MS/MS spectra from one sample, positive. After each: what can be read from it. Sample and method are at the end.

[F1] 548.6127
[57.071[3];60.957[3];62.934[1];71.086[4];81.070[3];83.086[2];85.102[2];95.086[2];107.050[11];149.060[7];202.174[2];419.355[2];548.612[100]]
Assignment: Fragments with one fitting formula: 107.050 C7H7O+, 95.086 C7H11+, 85.102 C6H13+, 83.086 C6H11+, 81.070 C6H9+, 71.086 C5H11+, 57.071 C4H9+. Eluted at 15.9 min.

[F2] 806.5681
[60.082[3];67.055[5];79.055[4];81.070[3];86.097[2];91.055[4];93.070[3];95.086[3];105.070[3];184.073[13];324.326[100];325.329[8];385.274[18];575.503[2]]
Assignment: Ion formula C46H81NO8P+; adduct and structure open. Eluted at 17.3 min.

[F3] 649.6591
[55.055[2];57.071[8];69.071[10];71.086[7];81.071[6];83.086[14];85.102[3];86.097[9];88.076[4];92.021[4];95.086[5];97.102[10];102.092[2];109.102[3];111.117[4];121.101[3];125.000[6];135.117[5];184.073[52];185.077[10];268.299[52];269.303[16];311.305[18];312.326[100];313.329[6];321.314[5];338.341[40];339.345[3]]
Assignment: Fragments with one fitting formula: 97.102 C7H13+, 95.086 C7H11+, 86.097 C5H12N+, 83.086 C6H11+, 81.071 C6H9+, 71.086 C5H11+, 69.071 C5H9+. Eluted at 8.6 min.

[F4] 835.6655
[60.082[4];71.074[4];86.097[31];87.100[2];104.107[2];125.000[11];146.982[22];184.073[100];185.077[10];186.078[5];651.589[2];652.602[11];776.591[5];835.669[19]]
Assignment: Tentative composition C47H93N2NaO6P+. Eluted at 15.6 min.
Annotated peaks: 60.082 C3H10N+; 86.097 C5H12N+; 146.982 C2H5NaO4P+; 652.602 C42H79NNaO2+; 835.669 C47H93N2NaO6P+ precursor

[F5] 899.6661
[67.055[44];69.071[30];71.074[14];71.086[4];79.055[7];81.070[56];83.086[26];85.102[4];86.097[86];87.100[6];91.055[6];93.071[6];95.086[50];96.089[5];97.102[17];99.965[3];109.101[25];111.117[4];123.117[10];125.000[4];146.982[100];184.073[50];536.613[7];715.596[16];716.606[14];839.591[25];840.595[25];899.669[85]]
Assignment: Losses from the precursor: C3H9N to 840.595. Fragments with one fitting formula: 123.117 C9H15+, 109.101 C8H13+, 97.102 C7H13+, 95.086 C7H11+, 93.071 C7H9+, 91.055 C7H7+, 86.097 C5H12N+, 83.086 C6H11+, 81.070 C6H9+, 79.055 C6H7+, 69.071 C5H9+, 67.055 C5H7+. Eluted at 15.8 min.

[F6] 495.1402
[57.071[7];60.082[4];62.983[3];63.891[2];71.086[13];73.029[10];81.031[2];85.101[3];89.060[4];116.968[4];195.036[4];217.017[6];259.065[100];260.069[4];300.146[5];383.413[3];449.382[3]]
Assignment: Fragments with one fitting formula: 73.029 C3H5O2+, 71.086 C5H11+, 57.071 C4H9+. Eluted at 21.1 min.

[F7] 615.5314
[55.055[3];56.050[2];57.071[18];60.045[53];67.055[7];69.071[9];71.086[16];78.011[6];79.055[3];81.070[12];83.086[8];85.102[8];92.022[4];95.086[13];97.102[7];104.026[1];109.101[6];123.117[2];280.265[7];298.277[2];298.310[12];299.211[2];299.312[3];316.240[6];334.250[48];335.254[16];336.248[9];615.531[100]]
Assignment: Fragments with one fitting formula: 109.101 C8H13+, 97.102 C7H13+, 95.086 C7H11+, 85.102 C6H13+, 83.086 C6H11+, 81.070 C6H9+, 79.055 C6H7+, 71.086 C5H11+, 69.071 C5H9+, 67.055 C5H7+. Eluted at 15.6 min.

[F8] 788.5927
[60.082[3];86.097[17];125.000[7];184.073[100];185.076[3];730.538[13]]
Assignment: Tentative composition C42H83N3O8P+. Eluted at 11.5 min.
Annotated peaks: 86.097 C5H12N+; 125.000 C2H6O4P+; 730.538 C40H77NO8P+

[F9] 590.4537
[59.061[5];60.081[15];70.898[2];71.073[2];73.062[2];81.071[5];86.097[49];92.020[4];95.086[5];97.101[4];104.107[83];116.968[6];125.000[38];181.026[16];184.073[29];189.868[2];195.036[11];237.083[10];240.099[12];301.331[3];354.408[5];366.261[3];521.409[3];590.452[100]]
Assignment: Tentative formulas, best first: C32H65NO6P+ 0.57. Under C32H65NO6P+: fragment formulas: 240.099 C8H19NO5P+, 184.073 C5H15NO4P+, 181.026 C5H10O5P+, 125.000 C2H6O4P+, 104.107 C5H14NO+, 97.101 C7H13+, 95.086 C7H11+, 86.097 C5H12N+, 81.071 C6H9+, 60.081 C3H10N+. Eluted at 9.0 min.

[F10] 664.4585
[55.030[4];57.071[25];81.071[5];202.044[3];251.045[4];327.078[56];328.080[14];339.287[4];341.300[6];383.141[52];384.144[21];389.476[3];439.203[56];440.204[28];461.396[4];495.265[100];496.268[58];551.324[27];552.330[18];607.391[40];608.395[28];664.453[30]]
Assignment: Ion formula C42H64O4P+; adduct and structure open. What was isolated is the M+1 isotope of that ion. Eluted at 15.3 min.

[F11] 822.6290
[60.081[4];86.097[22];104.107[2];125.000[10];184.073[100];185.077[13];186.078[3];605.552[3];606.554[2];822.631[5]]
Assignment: A weak lead: PC O-40:6, C48H86NO7P, [M+H]+. What was isolated is the M+2 isotope of that ion. Eluted at 14.8 min.

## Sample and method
Organism: Homo sapiens
Instrument: Q-Exactive MS
Study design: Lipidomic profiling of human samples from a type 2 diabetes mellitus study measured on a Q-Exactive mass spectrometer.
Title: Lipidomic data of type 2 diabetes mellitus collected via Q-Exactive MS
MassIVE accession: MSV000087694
